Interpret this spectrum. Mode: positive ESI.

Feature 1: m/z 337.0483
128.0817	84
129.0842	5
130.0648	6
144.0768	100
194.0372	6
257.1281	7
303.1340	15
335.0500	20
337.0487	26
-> By mass alone: 130.0648 C9H8N+. Formula candidates: C17H10ClN4O2+ 0.26. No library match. tR 6.0 min.

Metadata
Species: Smenospongia (sponge)
Study design: Marine sponges of many genera from several tropical locations were profiled by LC-MS/MS to study bromotyrosine alkaloids and their link to the microbiome. The design is observational, comparing sponge genera, with technical replicate injections per specimen.
Run details: method: C18 reversed phase, positive ESI, Bruker ImpactII Qq-TOF; setting: Florida Keys; extract: dichloromethane-methanol (1:1); material: frozen sponge tissue
Data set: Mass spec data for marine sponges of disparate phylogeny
Keywords: Marine sponge, Natural products
